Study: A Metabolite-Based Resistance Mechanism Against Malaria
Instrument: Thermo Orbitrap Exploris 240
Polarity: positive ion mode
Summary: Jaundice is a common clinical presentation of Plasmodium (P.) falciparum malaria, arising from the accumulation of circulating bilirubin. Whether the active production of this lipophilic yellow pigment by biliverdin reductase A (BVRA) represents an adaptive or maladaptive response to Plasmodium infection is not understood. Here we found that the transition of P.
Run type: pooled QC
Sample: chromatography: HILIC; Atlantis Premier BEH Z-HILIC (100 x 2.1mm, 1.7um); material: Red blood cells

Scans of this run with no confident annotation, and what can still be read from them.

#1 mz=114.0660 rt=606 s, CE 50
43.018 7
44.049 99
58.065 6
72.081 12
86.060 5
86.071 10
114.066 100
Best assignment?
Precursor loses CO to 86.071. Likely Creatinine, CN1CC(=O)NC1=N (C4H7N3O, [M+H]+).
Candidates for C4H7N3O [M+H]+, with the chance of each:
  Creatinine, CN1CC(=O)NC1=N 0.87
  other 0.13

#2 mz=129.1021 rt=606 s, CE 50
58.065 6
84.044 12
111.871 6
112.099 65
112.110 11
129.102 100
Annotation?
Precursor loses C2H7N to 84.044. C6H13N2O+; most likely C6H12N2O as [M+H]+. No structure assigned.
Candidates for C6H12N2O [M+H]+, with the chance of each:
  4-hydroxy-1,5-dimethyl-2,3-dihydropyrazine, CC1=CN(C)CCN1O 0.08
  CCC1=NCCCN1O 0.05
  N-ethylazetidine-1-carboxamide, CCNC(=O)N1CCC1 0.04
  other 0.83

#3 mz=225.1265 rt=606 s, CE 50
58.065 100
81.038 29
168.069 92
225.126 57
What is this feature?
Assigned ions: 168.069 C5H14NO3S+, 58.065 C3H8N+. Ion formula probably C8H21N2O3S+.
Candidates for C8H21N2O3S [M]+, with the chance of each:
  3-aminopropyl-dimethyl-(2-sulfopropyl)azanium, CC(C[N+](C)(C)CCCN)S(=O)(=O)O 0.13
  other 0.87

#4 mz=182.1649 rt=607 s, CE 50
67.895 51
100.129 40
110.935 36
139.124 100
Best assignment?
Ion formula probably C10H20N3+. Some main peaks are unassigned, so the spectrum may be mixed.

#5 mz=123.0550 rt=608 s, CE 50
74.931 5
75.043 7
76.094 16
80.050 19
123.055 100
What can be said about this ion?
Precursor loses HNCO to 80.050. C6H7N2O+; most likely C6H6N2O as [M+H]+. No structure assigned.

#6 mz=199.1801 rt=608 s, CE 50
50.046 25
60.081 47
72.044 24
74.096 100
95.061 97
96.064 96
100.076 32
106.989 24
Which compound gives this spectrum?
Assigned ions: 95.061 C5H7N2+, 74.096 C4H12N+, 60.081 C3H10N+. C11H23N2O+; most likely C11H22N2O as [M+H]+. No structure assigned. The spectrum may be mixed.

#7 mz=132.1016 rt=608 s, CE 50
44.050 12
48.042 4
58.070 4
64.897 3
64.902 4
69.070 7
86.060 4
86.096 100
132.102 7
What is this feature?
Precursor loses CH2O2 to 86.096. Likely Leucine, CC(C)CC(N)C(=O)O or a close isomer (C6H13NO2, [M+H]+).
Candidates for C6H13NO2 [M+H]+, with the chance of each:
  Leucine, CC(C)CC(N)C(=O)O 0.82
  other 0.18

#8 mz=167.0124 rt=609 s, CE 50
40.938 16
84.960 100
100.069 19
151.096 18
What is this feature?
Likely inorganic or metal-containing ion.
